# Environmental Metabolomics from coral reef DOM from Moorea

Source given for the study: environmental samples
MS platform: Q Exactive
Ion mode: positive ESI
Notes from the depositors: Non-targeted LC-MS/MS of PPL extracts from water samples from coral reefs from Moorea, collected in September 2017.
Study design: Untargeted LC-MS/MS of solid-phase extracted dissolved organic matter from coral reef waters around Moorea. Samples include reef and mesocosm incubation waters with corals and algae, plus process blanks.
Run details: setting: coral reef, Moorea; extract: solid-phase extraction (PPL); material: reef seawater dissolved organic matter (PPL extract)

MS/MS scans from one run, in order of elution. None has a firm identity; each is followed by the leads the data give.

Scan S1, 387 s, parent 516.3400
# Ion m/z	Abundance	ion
89.060	1000	C4H9O2+
133.086	822
87.044	481	C4H7O2+
177.112	243
131.071	153	C6H11O3+
99.044	128	C5H7O2+
175.097	100	C8H15O4+
99.081	90	C6H11O+
101.060	69	C5H9O2+
467.286	55	C22H43O10+ loss of CH7NO
221.139	46	C10H21O5+
327.202	45	C14H31O8+ loss of C9H19NO3
217.144	42	C11H21O4+
81.070	42	C6H9+
Annotation: Ion formula probably C23H50NO11+. Confidence 0.67.
Ranked candidates for C23H46O11 [M+NH4]+: 0.15 C=CCOCCOCCOCCOCCOCCOCCOCCOCCOCCOCCO; 0.07 C=C(C)OCCOCCOCCOCCOCCOCCOCCOCCOCCOCCO (in silico); 0.78 something else

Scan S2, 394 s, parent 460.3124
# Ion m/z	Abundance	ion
99.081	1000	C6H11O+
75.044	253	C3H7O2+
249.133	150	C11H21O6+
143.107	139	C8H15O2+
89.060	91	C4H9O2+
147.102	56	C7H15O3+
133.086	48
161.081	46	C7H13O4+
117.055	45	C5H9O3+
111.080	42	C7H11O+
103.076	42	C5H11O2+
Annotation: Ion formula probably C20H46NO10+. This spectrum alone may not be enough to confirm it. Confidence 0.76.

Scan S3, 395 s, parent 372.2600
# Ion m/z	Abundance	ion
109.065	1000	C7H9O+
133.086	896
89.060	708	C4H9O2+
227.128	662
87.044	573	C4H7O2+
259.155	445	C13H23O5+ loss of C3H15NO3
99.044	367	C5H7O2+
139.075	359	C8H11O2+
141.091	348	C8H13O2+
99.081	245	C6H11O+
161.081	231	C7H13O4+
127.076	202	C7H11O2+
115.076	170	C6H11O2+
228.197	162	C13H26NO2+ loss of C3H12O6
Annotation: Ion formula probably C16H38NO8+. This ion alone may not settle the call. Confidence 0.89.

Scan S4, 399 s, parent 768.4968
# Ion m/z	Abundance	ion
89.060	1000	C4H9O2+
87.044	756	C4H7O2+
133.086	658
99.044	227	C5H7O2+
177.112	218
131.070	181	C6H11O3+
167.107	120	C10H15O2+
99.081	111	C6H11O+
113.060	93	C6H9O2+
175.097	88	C8H15O4+
143.107	58	C8H15O2+
81.070	52	C6H9+
123.081	31
Annotation: Ion C34H74NO17+, likely [M+NH4]+ of C34H70O17; structure open. Likely class: Organooxygen compounds. Confidence 0.90.
Ranked candidates for C34H70O17 [M+NH4]+: 0.07 CCC(CO)(COCCOCCOCCOCCOCCOCCOCCO)COCCOCCOCCOCCOCCOCCOCCO (in silico); 0.04 CCC(COCCOCCOCCOCCO)(COCCOCCOCCOCCOCCO)COCCOCCOCCOCCOCCO (in silico); 0.89 something else

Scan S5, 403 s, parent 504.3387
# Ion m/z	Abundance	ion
99.081	1000	C6H11O+
75.044	238	C3H7O2+
133.086	180
89.060	178	C4H9O2+
205.107	116	C9H17O5+
99.044	104	C5H7O2+
117.055	75	C5H9O3+
103.075	70	C5H11O2+
87.044	67	C4H7O2+
177.112	34
Annotation: Ion formula probably C22H50NO11+. This spectrum alone may not be enough to confirm it. Confidence 0.61.

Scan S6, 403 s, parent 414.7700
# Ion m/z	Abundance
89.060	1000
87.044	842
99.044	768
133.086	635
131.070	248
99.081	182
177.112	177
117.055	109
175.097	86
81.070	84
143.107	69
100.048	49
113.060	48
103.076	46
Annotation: Low-mass fragments fit 143.107 C8H15O2+, 131.070 C6H11O3+, 117.055 C5H9O3+, 99.081 C6H11O+, 99.044 C5H7O2+, 89.060 C4H9O2+, 87.044 C4H7O2+, 81.070 C6H9+. Formula: undetermined. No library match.

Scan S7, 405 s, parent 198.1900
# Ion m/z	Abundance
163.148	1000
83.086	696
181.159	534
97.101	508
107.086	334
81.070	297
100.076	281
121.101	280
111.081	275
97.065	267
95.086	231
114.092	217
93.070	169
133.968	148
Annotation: Formula: undetermined. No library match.

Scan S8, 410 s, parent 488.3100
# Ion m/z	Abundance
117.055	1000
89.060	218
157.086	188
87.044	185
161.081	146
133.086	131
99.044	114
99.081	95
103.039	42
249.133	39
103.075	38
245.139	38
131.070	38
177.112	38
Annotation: Low-mass fragments fit 161.081 C7H13O4+, 157.086 C8H13O3+, 117.055 C5H9O3+, 99.081 C6H11O+, 99.044 C5H7O2+, 89.060 C4H9O2+, 87.044 C4H7O2+. Formula: undetermined. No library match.

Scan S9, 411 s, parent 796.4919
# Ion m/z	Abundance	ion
99.044	1000	C5H7O2+
89.060	355	C4H9O2+
133.086	245
87.044	207	C4H7O2+
117.055	192	C5H9O3+
177.112	84
161.081	74	C7H13O4+
131.070	66	C6H11O3+
99.080	57	C6H11O+
175.097	43	C8H15O4+
115.076	42	C6H11O2+
Annotation: Ion formula probably C35H74NO18+. Confidence 0.75.

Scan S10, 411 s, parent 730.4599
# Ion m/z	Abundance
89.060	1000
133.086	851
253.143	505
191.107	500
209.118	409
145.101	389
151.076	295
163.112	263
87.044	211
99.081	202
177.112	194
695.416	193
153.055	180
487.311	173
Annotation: Tentative formulas, best first: C34H68NO15+ (score 0.58, explains 96%). The first would be C34H64O15 as [M+NH4]+. If C34H68NO15+: main product ions: 487.311 C22H47O11+, 253.143 C14H21O4+, 209.118 C12H17O3+, 191.107 C12H15O2+, 163.112 C11H15O+, 153.055 C8H9O3+, 151.076 C9H11O2+, 145.101 C11H13+, 99.081 C6H11O+, 89.060 C4H9O2+, 87.044 C4H7O2+. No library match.

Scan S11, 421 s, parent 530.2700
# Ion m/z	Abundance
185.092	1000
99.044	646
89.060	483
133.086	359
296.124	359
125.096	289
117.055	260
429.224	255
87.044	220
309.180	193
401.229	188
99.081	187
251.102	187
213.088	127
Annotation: Low-mass fragments fit 125.096 C8H13O+, 117.055 C5H9O3+, 99.081 C6H11O+, 99.044 C5H7O2+, 89.060 C4H9O2+, 87.044 C4H7O2+. Formula: undetermined. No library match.

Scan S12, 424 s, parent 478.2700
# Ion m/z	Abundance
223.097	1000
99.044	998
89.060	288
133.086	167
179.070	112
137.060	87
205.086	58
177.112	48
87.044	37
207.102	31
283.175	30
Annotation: Low-mass fragments fit 137.060 C8H9O2+, 99.044 C5H7O2+, 89.060 C4H9O2+. Formula: undetermined. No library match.

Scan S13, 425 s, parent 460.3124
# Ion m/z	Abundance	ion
99.081	1000	C6H11O+
89.060	430	C4H9O2+
141.091	360	C8H13O2+
99.044	305	C5H7O2+
87.044	301	C4H7O2+
133.086	211
173.117	159	C9H17O3+
109.065	146	C7H9O+
177.112	139
113.060	134	C6H9O2+
103.075	119	C5H11O2+
315.180	116
143.070	110	C7H11O3+
231.123	108	C11H19O5+
Annotation: Ion formula probably C20H46NO10+. This ion alone may not settle the call. Confidence 0.76.

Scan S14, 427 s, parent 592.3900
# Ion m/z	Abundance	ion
89.060	1000	C4H9O2+
87.044	652	C4H7O2+
99.081	617	C6H11O+
133.086	602
99.044	371	C5H7O2+
447.258	203
103.076	172	C5H11O2+
131.070	170	C6H11O3+
113.060	161	C6H9O2+
177.113	161
219.123	102	C10H19O5+
143.071	100	C7H11O3+
127.076	85	C7H11O2+
175.097	78	C8H15O4+
Annotation: Ion formula probably C26H58NO13+. This ion alone may not settle the call. Confidence 0.60.

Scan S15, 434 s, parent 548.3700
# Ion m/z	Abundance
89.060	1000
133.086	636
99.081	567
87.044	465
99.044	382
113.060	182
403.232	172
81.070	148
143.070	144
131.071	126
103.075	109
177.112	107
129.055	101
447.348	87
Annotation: Low-mass fragments fit 143.070 C7H11O3+, 131.071 C6H11O3+, 129.055 C6H9O3+, 113.060 C6H9O2+, 103.075 C5H11O2+, 99.081 C6H11O+, 99.044 C5H7O2+, 89.060 C4H9O2+, 87.044 C4H7O2+, 81.070 C6H9+. Formula: undetermined. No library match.

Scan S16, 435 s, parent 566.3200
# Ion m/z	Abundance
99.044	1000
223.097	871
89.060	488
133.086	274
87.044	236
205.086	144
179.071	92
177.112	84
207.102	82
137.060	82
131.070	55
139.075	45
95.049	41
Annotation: Low-mass fragments fit 137.060 C8H9O2+, 131.070 C6H11O3+, 99.044 C5H7O2+, 89.060 C4H9O2+, 87.044 C4H7O2+. Formula: undetermined. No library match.

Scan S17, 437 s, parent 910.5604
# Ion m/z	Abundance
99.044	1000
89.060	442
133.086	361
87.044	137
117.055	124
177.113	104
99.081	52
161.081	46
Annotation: Low-mass fragments fit 117.055 C5H9O3+, 99.081 C6H11O+, 99.044 C5H7O2+, 89.060 C4H9O2+, 87.044 C4H7O2+. Formula: undetermined. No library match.

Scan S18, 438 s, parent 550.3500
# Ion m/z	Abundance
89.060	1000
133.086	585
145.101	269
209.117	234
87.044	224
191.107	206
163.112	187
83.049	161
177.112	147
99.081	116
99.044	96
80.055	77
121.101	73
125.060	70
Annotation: Low-mass fragments fit 163.112 C11H15O+, 145.101 C11H13+, 125.060 C7H9O2+, 121.101 C9H13+, 99.081 C6H11O+, 99.044 C5H7O2+, 89.060 C4H9O2+, 87.044 C4H7O2+, 83.049 C5H7O+. Tentative formulas, best first: C29H48N3O7+ (score 0.16, explains 96%); C27H53NO8P+ (score 0.12, explains 96%). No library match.

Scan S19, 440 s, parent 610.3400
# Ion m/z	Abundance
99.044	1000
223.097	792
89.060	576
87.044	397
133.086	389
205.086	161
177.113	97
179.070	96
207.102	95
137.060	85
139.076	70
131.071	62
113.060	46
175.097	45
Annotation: Low-mass fragments fit 139.076 C8H11O2+, 137.060 C8H9O2+, 131.071 C6H11O3+, 99.044 C5H7O2+, 89.060 C4H9O2+, 87.044 C4H7O2+. Tentative formulas, best first: C35H48NO8+ (score 0.17, explains 98%). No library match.

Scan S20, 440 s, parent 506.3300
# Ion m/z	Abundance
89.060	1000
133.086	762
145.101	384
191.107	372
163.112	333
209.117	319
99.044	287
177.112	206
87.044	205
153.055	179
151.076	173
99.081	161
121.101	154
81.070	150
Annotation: Low-mass fragments fit 163.112 C11H15O+, 153.055 C8H9O3+, 151.076 C9H11O2+, 145.101 C11H13+, 121.101 C9H13+, 99.081 C6H11O+, 99.044 C5H7O2+, 89.060 C4H9O2+, 87.044 C4H7O2+, 81.070 C6H9+. Formula: undetermined. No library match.

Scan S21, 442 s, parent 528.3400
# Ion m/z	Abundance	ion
89.060	1000	C4H9O2+
133.086	685
145.101	430	C11H13+
191.107	374	C12H15O2+
209.118	341	C12H17O3+
99.044	289	C5H7O2+
163.112	289	C11H15O+
87.044	205	C4H7O2+
151.076	173	C9H11O2+
99.081	166	C6H11O+
177.112	161
153.055	128	C8H9O3+
121.101	124	C9H13+
197.081	111	C10H13O4+
Annotation: Ion formula probably C24H50NO11+. Confidence 0.52.

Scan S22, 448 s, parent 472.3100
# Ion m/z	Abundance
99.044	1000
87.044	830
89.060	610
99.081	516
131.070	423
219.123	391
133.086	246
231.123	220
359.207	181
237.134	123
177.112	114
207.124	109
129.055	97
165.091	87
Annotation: Tentative formulas, best first: C25H46NO5S+ (score 0.73, explains 85%). If C25H46NO5S+: fragments: 231.123 C11H19O5+, 219.123 C10H19O5+, 207.124 C9H19O5+, 165.091 C10H13O2+, 131.070 C6H11O3+, 129.055 C6H9O3+, 99.081 C6H11O+, 99.044 C5H7O2+, 87.044 C4H7O2+. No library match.

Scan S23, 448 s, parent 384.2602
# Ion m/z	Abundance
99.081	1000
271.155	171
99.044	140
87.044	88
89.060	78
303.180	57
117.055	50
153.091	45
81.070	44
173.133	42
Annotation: Low-mass fragments fit 99.081 C6H11O+, 99.044 C5H7O2+, 89.060 C4H9O2+, 87.044 C4H7O2+. Tentative formulas, best first: C17H38NO8+ (score 0.28, explains 100%). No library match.

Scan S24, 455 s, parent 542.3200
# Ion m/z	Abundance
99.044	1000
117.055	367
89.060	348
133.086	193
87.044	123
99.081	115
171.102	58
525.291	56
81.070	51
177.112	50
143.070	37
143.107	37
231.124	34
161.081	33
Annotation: Low-mass fragments fit 171.102 C9H15O3+, 117.055 C5H9O3+, 99.081 C6H11O+, 99.044 C5H7O2+, 89.060 C4H9O2+, 87.044 C4H7O2+, 81.070 C6H9+. Formula: undetermined. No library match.

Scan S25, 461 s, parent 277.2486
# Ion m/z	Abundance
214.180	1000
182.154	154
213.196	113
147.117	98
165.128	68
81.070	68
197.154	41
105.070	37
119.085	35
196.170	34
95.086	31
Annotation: Tentative formulas, best first: C14H33N2O3+ (score 0.37, explains 74%). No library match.

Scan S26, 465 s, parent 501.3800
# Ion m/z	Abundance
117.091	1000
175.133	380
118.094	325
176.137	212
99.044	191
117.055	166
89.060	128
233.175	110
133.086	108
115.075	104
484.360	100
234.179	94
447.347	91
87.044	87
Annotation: Low-mass fragments fit 117.091 C6H13O2+, 117.055 C5H9O3+, 115.075 C6H11O2+, 99.044 C5H7O2+, 89.060 C4H9O2+, 87.044 C4H7O2+. Formula: undetermined. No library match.

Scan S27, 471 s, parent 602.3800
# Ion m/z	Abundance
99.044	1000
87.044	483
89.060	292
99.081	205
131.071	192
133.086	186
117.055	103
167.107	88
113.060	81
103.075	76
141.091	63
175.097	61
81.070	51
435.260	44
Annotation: Tentative formulas, best first: C29H58NNaO8P+ (score 0.58, explains 97%); C33H52N3O7+ (score 0.16, explains 92%). The first would be C29H58NO8P as [M+Na]+. If C29H58NNaO8P+: fragments: 175.097 C8H15O4+, 167.107 C10H15O2+, 141.091 C8H13O2+, 131.071 C6H11O3+, 117.055 C5H9O3+, 113.060 C6H9O2+, 103.075 C5H11O2+, 99.081 C6H11O+, 99.044 C5H7O2+, 87.044 C4H7O2+, 81.070 C6H9+. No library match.

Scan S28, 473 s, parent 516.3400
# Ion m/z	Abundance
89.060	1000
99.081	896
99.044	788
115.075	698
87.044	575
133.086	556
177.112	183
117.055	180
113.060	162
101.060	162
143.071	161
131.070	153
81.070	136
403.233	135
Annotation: Low-mass fragments fit 143.071 C7H11O3+, 131.070 C6H11O3+, 117.055 C5H9O3+, 115.075 C6H11O2+, 113.060 C6H9O2+, 101.060 C5H9O2+, 99.081 C6H11O+, 99.044 C5H7O2+, 89.060 C4H9O2+, 87.044 C4H7O2+, 81.070 C6H9+. Formula: undetermined. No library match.

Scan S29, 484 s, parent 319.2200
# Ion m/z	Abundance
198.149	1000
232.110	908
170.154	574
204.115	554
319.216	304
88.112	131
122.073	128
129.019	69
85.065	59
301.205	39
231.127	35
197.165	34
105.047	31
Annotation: Low-mass fragments fit 88.112 C5H14N+, 85.065 C5H9O+. Formula: undetermined. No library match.
